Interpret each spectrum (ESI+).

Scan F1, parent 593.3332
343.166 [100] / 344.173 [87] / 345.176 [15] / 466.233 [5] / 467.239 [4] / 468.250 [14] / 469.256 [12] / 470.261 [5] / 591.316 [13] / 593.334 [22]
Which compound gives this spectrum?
Likely formula C33H44N4O6 ([M+H]+, ion C33H45N4O6+). RT 4.2 min.
Assigned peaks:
- 344.173: C22H22N3O+
- 467.239: C28H35O6+
- 469.256: C28H37O6+
- 593.334: precursor
Structure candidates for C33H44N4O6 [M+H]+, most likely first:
- CCC1=C(C)C(=O)NC1CC1=NC(=Cc2[nH]c(CC3NC(=O)C(CC)C3C)c(C)c2CCC(=O)O)C(CCC(=O)O)=C1C (in silico) 0.12
- CCC=C(C)C(Cc1[nH]c(C=C2N=C(CC3NC(=O)C(C)=C3CC)C(C)=C2CCC(=O)O)c(CCC(=O)O)c1C)NC=O 0.04
- not listed 0.84

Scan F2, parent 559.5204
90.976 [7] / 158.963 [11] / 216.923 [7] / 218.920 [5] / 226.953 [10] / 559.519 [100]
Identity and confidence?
Likely inorganic or metal-containing ion. RT 11.9 min.

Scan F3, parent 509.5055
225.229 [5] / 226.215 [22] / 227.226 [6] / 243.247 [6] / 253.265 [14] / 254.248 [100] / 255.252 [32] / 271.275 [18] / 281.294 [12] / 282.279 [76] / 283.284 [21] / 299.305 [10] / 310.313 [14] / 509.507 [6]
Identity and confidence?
[M+H]+ of C32H64N2O2; a weak lead is N-[2-(tetradecanoylamino)ethyl]hexadecanamide, CCCCCCCCCCCCCCCC(=O)NCCNC(=O)CCCCCCCCCCCCC or something close to it. RT 10.6 min.
Assigned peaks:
- 226.215: C14H28NO+
- 254.248: C16H32NO+
- 271.275: C16H35N2O+
- 281.294: C18H37N2+
- 282.279: C18H36NO+
- 299.305: C18H39N2O+
- 509.507: precursor
Structure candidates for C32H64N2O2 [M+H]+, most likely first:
- N-[2-(tetradecanoylamino)ethyl]hexadecanamide, CCCCCCCCCCCCCCCC(=O)NCCNC(=O)CCCCCCCCCCCCC 0.50
- not listed 0.50

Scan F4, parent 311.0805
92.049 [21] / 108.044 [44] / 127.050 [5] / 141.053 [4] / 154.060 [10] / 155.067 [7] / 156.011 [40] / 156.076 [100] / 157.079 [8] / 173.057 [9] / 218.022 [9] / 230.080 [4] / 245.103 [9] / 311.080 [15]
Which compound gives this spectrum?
Likely Sulfadimethoxine, COc1cc(NS(=O)(=O)c2ccc(N)cc2)nc(OC)n1 (C12H14N4O4S, [M+H]+). RT 3.9 min.
Assigned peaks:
- 92.049: C6H6N+ from *c1ccc(N)cc1
- 108.044: C6H6NO+
- 127.050: C5H7N2O2+
- 154.060: C6H8N3O2+ from *Nc1cc(OC)nc(OC)n1
- 156.011: C6H6NO2S+ from *S(=O)(=O)c1ccc(N)cc1
- 156.076: C6H10N3O2+ from *Nc1cc(OC)nc(OC)n1
- 218.022: C6H8N3O4S+ from *S(=O)(=O)Nc1cc(OC)nc(OC)n1
- 245.103: C12H13N4O2+
- 311.080: precursor
Structure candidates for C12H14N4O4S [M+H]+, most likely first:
- Sulfadimethoxine, COc1cc(NS(=O)(=O)c2ccc(N)cc2)nc(OC)n1 0.79
- sulphamoprine, COc1cc(OC)nc(NS(=O)(=O)c2ccc(N)cc2)n1 0.09
- Sulfadoxine, COc1ncnc(NS(=O)(=O)c2ccc(N)cc2)c1OC 0.05
- not listed 0.07

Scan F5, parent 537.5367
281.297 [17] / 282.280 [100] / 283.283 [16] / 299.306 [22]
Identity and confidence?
[M+H]+ of C34H68N2O2; a weak lead is N-[2-(hexadecanoylamino)ethyl]hexadecanamide, CCCCCCCCCCCCCCCC(=O)NCCNC(=O)CCCCCCCCCCCCCCC or something close to it. RT 11.4 min.
Assigned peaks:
- 282.280: C18H36NO+
- 299.306: C18H39N2O+
Structure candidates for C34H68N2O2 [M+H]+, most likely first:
- N-[2-(hexadecanoylamino)ethyl]hexadecanamide, CCCCCCCCCCCCCCCC(=O)NCCNC(=O)CCCCCCCCCCCCCCC 0.68
- not listed 0.32

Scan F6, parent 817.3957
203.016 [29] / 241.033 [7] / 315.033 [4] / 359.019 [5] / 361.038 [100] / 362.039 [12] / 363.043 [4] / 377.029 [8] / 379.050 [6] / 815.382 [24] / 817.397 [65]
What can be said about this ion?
Likely Betavulgaroside IV, CC1(C)CCC2(C(=O)O)CCC3(C)C(=CCC4C5(C)CCC(OC6OC(C(=O)O)C(O)C(OC(OCC(=O)O)C(O)C(=O)O)C6O)C(C)(C)C5CCC43C)C2C1 or a close isomer (C41H62O15, [M+Na]+). Likely class: Prenol lipids. RT 6.0 min.
Assigned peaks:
- 203.016: C5H8NaO7+
- 241.033: C10H9O7+
- 817.397: precursor
Structure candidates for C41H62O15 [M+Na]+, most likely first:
- Betavulgaroside IV, CC1(C)CCC2(C(=O)O)CCC3(C)C(=CCC4C5(C)CCC(OC6OC(C(=O)O)C(O)C(OC(OCC(=O)O)C(O)C(=O)O)C6O)C(C)(C)C5CCC43C)C2C1 0.72
- not listed 0.28

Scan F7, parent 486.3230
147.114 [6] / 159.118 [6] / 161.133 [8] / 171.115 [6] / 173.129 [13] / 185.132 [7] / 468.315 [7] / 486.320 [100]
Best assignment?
Best ion formula, uncertain: C26H48NO5S+. RT 4.3 min.
Assigned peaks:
- 161.133: C12H17+
- 171.115: C13H15+
- 185.132: C14H17+
- 468.315: C26H46NO4S+
- 486.320: precursor
Structure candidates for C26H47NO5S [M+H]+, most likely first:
- CC(CCCNCCS(=O)(=O)O)C1CCC2C3C(O)C(O)C4CCCCC4(C)C3CCC12C 0.11
- not listed 0.89

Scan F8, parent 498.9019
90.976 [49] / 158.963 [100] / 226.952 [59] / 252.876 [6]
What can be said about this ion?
Probably not a sample metabolite as such: salt cluster ion, C7H3O10F6Na6+. RT 12.1 min.

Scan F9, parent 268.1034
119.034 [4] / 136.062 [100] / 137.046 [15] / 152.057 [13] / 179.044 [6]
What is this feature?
Tentatively Adenosine, Nc1ncnc2c1ncn2C1OC(CO)C(O)C1O (C10H13N5O4, [M+H]+). Likely class: Purine nucleosides. RT 0.3 min.
Assigned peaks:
- 136.062: C5H6N5+
- 137.046: C5H5N4O+
- 152.057: C7H8N2O2+•
- 179.044: C8H7N2O3+
Structure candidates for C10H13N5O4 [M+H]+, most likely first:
- Adenosine, Nc1ncnc2c1ncn2C1OC(CO)C(O)C1O 0.67
- not listed 0.33

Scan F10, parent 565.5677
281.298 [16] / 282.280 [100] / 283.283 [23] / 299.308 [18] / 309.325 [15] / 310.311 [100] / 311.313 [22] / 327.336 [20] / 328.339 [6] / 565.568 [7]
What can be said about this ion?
Likely N-[2-(hexadecanoylamino)ethyl]octadecanamide, CCCCCCCCCCCCCCCCCC(=O)NCCNC(=O)CCCCCCCCCCCCCCC or a close isomer (C36H72N2O2, [M+H]+). RT 9.7 min.
Assigned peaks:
- 282.280: C18H36NO+
- 309.325: C20H41N2+
- 310.311: C20H40NO+
- 327.336: C20H43N2O+
- 565.568: precursor
Structure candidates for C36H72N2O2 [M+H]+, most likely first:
- N-[2-(hexadecanoylamino)ethyl]octadecanamide, CCCCCCCCCCCCCCCCCC(=O)NCCNC(=O)CCCCCCCCCCCCCCC 0.73
- not listed 0.27

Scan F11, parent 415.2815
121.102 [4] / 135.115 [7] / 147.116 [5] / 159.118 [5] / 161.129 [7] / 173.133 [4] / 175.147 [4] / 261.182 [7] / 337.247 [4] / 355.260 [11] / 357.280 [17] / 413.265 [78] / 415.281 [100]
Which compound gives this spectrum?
Ion formula C24H40NaO4+; adduct and structure open. RT 6.0 min.

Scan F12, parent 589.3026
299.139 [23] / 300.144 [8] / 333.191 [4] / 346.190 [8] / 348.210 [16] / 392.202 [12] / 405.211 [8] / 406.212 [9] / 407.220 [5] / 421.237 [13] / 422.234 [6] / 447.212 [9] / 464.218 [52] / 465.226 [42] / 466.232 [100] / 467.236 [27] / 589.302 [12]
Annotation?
Likely formula C33H40N4O6 ([M+H]+, ion C33H41N4O6+). RT 4.7 min.
Assigned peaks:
- 299.139: C17H19N2O3+
- 333.191: C17H25N4O3+
- 346.190: C22H24N3O+
- 348.210: C15H30N3O6+
- 392.202: C28H26NO+
- 405.211: C20H29N4O5+
- 406.212: C24H28N3O3+
- 447.212: C28H31O5+
- 465.226: C28H33O6+
- 466.232: C26H32N3O5+
- 589.302: precursor
Structure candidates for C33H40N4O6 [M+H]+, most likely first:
- CC=C1C(=CC2=NC(=Cc3[nH]c(CC4NC(=O)C(CC)=C4C)c(C)c3CCC(=O)O)C(CCC(=O)O)=C2C)NC(=O)C1C (in silico) 0.13
- not listed 0.87

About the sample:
Organism: Mus musculus
Mass spectrometer: maXis
Sample: time: pre-injection day 1; genotype: TH-Cre; method: C18 UHPLC maXis positive; treatment: DREADD stimulation; material: fecal pellet; latitude and longitude as deposited: 34.15 N, 118.14 W; extract: 50% methanol
Project: Caltech - Metabolomics Mouse Gut Samples
Accession: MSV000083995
